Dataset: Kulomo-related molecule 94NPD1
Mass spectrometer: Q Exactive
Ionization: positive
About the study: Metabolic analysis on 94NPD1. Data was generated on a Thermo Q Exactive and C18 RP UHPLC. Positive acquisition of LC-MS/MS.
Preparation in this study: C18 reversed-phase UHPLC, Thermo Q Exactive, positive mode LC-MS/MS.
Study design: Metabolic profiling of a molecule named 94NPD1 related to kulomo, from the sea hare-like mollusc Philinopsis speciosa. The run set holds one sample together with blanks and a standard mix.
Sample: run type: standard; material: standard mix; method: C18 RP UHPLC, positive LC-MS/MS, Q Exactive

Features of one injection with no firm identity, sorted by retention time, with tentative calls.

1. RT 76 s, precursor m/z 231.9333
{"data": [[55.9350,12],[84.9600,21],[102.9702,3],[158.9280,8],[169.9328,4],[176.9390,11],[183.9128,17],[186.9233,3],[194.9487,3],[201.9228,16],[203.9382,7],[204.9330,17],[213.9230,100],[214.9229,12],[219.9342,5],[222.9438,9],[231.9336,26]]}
Reads as inorganic or metal-containing ion. A better scan would help confirm this. (p = 0.78)

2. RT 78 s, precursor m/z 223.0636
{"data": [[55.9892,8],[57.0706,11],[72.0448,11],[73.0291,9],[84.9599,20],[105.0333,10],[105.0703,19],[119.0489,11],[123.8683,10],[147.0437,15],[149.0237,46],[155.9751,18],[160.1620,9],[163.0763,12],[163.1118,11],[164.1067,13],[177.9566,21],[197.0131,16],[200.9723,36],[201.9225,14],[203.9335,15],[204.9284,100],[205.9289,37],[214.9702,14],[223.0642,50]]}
By mass alone: 105.0703 C8H9+, 73.0291 C3H5O2+, 57.0706 C4H9+. Formula: undetermined. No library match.

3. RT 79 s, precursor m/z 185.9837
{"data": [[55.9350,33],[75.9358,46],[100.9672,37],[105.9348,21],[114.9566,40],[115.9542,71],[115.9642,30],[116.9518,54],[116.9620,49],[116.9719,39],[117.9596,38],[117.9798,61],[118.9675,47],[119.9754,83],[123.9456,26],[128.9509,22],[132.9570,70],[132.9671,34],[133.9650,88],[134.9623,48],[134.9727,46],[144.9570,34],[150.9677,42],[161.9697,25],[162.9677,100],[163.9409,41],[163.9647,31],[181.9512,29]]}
Reads as inorganic or metal-containing ion. (p = 0.80)

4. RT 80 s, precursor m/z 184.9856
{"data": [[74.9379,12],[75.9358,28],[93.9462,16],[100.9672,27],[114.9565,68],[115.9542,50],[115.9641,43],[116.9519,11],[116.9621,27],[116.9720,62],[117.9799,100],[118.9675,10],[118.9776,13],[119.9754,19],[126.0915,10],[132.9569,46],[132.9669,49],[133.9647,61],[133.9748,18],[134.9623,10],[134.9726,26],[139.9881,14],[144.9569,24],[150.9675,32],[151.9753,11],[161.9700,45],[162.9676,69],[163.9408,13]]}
Reads as inorganic or metal-containing ion. (p = 0.65)

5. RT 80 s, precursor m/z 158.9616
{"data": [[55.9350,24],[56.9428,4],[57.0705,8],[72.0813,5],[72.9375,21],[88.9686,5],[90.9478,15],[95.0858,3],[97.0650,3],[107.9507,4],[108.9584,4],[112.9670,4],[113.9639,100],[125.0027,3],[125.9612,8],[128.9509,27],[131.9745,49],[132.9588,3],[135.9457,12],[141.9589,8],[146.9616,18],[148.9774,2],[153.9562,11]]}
Reads as inorganic or metal-containing ion. (p = 0.80)

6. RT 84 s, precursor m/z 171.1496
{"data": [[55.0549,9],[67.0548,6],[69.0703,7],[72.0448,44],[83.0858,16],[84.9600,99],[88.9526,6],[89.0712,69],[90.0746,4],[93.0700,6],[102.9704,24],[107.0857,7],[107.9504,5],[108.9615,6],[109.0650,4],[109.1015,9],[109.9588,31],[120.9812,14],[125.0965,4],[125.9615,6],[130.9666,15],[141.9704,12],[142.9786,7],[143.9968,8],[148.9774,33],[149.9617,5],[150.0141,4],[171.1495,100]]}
Ion formula probably C9H19N2O+. A better scan would help confirm this.

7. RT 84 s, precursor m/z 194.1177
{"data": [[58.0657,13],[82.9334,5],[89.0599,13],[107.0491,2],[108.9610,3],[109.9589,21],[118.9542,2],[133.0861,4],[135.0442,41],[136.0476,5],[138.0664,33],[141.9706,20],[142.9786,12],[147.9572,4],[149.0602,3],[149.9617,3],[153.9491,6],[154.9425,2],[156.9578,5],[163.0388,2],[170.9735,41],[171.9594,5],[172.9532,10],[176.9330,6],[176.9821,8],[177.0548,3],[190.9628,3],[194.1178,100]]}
Composition C11H16NO2+; not identified further.

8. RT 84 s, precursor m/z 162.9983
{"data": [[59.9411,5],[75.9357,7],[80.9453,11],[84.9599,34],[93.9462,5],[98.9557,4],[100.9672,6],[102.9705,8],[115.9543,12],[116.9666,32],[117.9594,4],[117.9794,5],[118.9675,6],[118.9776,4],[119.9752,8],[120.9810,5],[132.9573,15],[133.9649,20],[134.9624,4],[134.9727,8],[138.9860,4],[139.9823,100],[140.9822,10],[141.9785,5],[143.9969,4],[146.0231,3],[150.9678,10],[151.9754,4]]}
Reads as inorganic or metal-containing ion. (p = 0.80)

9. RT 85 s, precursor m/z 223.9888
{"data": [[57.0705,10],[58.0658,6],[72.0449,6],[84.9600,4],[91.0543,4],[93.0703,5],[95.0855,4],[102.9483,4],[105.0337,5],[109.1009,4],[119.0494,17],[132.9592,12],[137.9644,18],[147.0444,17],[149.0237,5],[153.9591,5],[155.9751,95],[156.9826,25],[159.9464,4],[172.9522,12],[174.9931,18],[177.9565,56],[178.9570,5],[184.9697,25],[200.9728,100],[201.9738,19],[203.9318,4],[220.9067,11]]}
Reads as inorganic or metal-containing ion. (p = 0.80)

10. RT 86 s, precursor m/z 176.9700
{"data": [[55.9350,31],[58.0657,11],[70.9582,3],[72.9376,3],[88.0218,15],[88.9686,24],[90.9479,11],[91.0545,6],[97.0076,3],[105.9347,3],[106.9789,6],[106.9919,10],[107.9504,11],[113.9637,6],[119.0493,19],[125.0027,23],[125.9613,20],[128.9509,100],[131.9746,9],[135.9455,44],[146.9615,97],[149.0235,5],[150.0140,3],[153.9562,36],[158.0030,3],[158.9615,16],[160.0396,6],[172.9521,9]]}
Reads as inorganic or metal-containing ion. (p = 0.80)

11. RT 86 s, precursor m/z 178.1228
{"data": [[58.0657,10,"C3H8N+"],[73.0288,9],[84.9601,12],[88.0218,11],[91.0545,9,"C7H7+ (loss of C4H9NO)"],[95.0854,2],[98.9844,9],[105.0337,100,"C7H5O+ (loss of C4H11N)"],[113.9637,4],[114.9564,2],[117.9797,3],[119.0492,27,"C8H7O+ (loss of C3H9N)"],[129.9534,2],[131.9741,9],[133.9742,2],[138.9858,3],[143.9975,5],[147.0438,3],[147.9625,2],[149.9851,3],[150.0151,3],[155.9744,5],[160.0397,7],[161.9702,2],[162.0074,9],[172.9524,8],[174.9851,9],[178.1229,62,"precursor"]]}
Ion formula probably C11H16NO+. This spectrum alone may not be enough to confirm it. (p = 0.84).
Possible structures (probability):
trimethyl(phenacyl)azanium, C[N+](C)(C)CC(=O)c1ccccc1 as [M]+: 28%
Rebemide, CCN(CC)C(=O)c1ccccc1 as [M+H]+: 9%
none of these: 63%

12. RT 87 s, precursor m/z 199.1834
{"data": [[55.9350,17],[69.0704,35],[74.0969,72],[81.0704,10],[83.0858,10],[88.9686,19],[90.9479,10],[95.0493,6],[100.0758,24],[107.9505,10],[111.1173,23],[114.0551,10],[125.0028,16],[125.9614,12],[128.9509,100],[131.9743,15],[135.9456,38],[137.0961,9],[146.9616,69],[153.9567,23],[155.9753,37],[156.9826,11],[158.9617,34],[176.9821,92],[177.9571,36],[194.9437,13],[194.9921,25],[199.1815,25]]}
Formula: undetermined. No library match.

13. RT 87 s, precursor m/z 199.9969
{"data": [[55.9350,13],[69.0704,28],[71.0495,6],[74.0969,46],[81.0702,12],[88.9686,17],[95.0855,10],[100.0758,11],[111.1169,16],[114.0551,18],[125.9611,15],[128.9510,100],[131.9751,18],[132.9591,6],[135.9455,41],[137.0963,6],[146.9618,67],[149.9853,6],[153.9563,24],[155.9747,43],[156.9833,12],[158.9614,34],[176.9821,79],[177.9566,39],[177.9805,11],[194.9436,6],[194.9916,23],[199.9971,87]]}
Reads as inorganic or metal-containing ion. (p = 0.80)

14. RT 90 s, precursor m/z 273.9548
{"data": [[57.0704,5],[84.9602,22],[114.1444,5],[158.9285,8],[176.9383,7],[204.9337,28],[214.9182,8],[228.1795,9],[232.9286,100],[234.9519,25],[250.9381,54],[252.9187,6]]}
Reads as inorganic or metal-containing ion. (p = 0.80)

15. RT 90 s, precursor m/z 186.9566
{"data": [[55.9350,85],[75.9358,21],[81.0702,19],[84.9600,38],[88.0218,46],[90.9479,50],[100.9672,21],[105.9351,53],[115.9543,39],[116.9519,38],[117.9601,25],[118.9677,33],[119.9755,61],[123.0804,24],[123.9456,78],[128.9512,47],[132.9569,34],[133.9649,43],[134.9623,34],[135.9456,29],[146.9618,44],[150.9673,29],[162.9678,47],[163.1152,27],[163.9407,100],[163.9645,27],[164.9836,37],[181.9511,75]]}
Reads as inorganic or metal-containing ion. (p = 0.80)

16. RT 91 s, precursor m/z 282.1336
{"data": [[57.0704,3],[71.0856,3],[84.9599,5],[89.0599,5,"C4H9O2+"],[93.0236,3],[97.1016,3],[152.0573,4],[162.0915,4,"C10H12NO+"],[163.0993,5],[163.8187,3],[164.1076,4,"C10H14NO+"],[190.0864,27,"C11H12NO2+ (loss of C3H8O3)"],[211.0061,3],[217.9590,3],[218.0814,6,"C12H12NO3+ (loss of C2H8O2)"],[222.1131,100,"C12H16NO3+ (loss of C2H4O2)"],[223.1171,19],[236.0925,42,"C12H14NO4+ (loss of C2H6O)"],[237.0962,4],[238.1448,3],[250.1075,32,"C13H16NO4+ (loss of CH4O)"],[251.1094,3],[263.9055,3],[282.1346,38,"precursor"]]}
C14H20NO5+; most likely C14H19NO5 as [M+H]+. No structure assigned. (p = 0.75).
Possible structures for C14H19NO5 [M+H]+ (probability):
CCN(C)c1ccc(C(O)(C(=O)OC)C(=O)OC)cc1: 27%
none of these: 73%

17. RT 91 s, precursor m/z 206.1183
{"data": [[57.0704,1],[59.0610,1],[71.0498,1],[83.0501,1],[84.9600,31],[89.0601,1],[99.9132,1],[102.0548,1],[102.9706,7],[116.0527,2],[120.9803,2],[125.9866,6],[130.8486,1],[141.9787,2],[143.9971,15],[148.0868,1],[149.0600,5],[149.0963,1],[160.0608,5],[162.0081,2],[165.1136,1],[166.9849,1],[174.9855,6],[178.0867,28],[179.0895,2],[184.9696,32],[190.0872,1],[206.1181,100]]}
Reads as calcium adduct ion (CaC6H20N3O2+). (p = 0.58)

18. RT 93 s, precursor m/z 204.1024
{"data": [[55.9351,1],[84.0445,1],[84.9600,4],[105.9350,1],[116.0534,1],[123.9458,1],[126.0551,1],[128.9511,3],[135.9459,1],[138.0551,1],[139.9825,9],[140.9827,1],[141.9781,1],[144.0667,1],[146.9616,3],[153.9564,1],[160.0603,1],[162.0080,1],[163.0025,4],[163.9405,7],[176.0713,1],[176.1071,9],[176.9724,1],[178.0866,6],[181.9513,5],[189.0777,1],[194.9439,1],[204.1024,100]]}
Ion formula probably C12H14NO2+. A better scan would help confirm this.

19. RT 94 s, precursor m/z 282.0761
{"data": [[182.0600,2],[210.0554,8,"C13H8NO2+ (loss of C3H4O2)"],[210.0913,4,"C14H12NO+ (loss of C2O3)"],[238.0866,68,"C15H12NO2+ (loss of CO2)"],[239.0899,14],[282.0760,100,"precursor"]]}
C16H12NO4+; most likely C16H11NO4 as [M+H]+. No structure assigned. (p = 0.82)
